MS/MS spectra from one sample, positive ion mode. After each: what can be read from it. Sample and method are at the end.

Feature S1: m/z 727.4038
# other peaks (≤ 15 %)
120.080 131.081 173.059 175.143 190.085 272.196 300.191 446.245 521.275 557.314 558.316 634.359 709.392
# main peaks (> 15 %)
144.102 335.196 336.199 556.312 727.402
By mass alone: 144.102 C7H14NO2+, 120.080 C8H10N+. RT 5.0 min.

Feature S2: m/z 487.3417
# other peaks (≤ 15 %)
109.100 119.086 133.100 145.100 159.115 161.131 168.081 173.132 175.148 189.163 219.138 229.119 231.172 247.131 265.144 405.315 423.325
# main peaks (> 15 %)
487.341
Likely formula C30H46O5 ([M+H]+, ion C30H47O5+). Estimated probability 0.82. RT 5.1 min.
Fragment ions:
487.341 = C30H47O5+ precursor
423.325 = C29H43O2+ (CH2O2 + H2O lost)
405.315 = C29H41O+ (CH6O4 lost)
247.131 = C15H19O3+
231.172 = C16H23O+
219.138 = C14H19O2+
189.163 = C14H21+
175.148 = C13H19+
173.132 = C13H17+
161.131 = C12H17+
145.100 = C11H13+
133.100 = C10H13+
119.086 = C9H11+
109.100 = C8H13+

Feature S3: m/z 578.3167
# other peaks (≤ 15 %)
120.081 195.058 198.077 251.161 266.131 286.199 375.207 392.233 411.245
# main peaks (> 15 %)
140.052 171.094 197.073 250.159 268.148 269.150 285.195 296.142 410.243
Likely formula C32H43N5O3S ([M+H]+, ion C32H44N5O3S+). Estimated probability 0.77. RT 5.0 min.
Fragment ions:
285.195 = C18H25N2O+
266.131 = C13H20N3OS+
197.073 = C9H13N2OS+
195.058 = C9H11N2OS+
171.094 = C8H15N2S+
140.052 = C7H10NS+
120.081 = C8H10N+

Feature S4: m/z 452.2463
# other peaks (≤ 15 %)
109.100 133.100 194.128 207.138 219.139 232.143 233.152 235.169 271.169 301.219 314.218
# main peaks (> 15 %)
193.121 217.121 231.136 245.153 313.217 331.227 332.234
Ion formula probably C24H38NO5S+. Estimated probability 0.53. RT 5.1 min.
Fragment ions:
332.234 = C21H32O3+•
331.227 = C18H35O3S+
313.217 = C18H33O2S+
301.219 = C17H33O2S+
271.169 = C18H23O2+
245.153 = C16H21O2+
235.169 = C15H23O2+
233.152 = C15H21O2+
231.136 = C15H19O2+
219.139 = C11H23O2S+
217.121 = C14H17O2+
193.121 = C12H17O2+
133.100 = C10H13+
109.100 = C8H13+

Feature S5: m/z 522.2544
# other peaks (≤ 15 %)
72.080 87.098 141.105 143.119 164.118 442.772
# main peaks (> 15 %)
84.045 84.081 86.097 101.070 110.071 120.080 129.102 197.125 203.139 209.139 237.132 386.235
By mass alone: 129.102 C6H13N2O+, 120.080 C8H10N+, 101.070 C4H9N2O+, 84.081 C5H10N+, 84.045 C4H6NO+, 72.080 C4H10N+. Often a marker: 120.080 (phenylalanine immonium), 84.081 (lysine or pipecolate immonium), 84.045 (glutamate or glutamine fragment); isomers are possible. RT 3.2 min.

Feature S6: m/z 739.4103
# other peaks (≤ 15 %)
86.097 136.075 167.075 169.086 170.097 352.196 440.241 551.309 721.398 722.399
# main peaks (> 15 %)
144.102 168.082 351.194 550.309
Tentative formulas, best first: C46H54F3N2O3+ 0.33; C46H57F2N2O2S+ 0.33. Neutral losses: H2O to 721.398. By mass alone: 144.102 C7H14NO2+. RT 4.2 min.

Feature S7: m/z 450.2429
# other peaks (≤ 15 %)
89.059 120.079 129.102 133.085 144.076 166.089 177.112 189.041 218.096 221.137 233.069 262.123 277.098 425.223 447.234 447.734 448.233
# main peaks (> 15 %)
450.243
By mass alone: 129.102 C6H13N2O+, 89.059 C4H9O2+. Often a marker: 89.059 (polyethylene glycol unit); isomers are possible. RT 3.7 min.

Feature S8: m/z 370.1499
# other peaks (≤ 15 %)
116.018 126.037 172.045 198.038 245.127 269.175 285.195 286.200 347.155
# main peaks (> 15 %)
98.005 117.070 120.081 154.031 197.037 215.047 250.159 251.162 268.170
Tentative formulas, best first: C18H28NO3S2+ 0.12. By mass alone: 120.081 C8H10N+, 117.070 C9H9+. Often a marker: 120.081 (phenylalanine immonium); isomers are possible. RT 4.7 min.

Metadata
Species: Homo sapiens
MS platform: maXis
Preparation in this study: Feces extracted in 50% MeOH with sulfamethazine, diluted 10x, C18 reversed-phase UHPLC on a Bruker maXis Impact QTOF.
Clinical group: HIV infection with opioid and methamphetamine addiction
Method: C18 RP-UHPLC, Bruker maXis Impact
Extract: 50% methanol
Material: feces
Treatment: no buffer
Study: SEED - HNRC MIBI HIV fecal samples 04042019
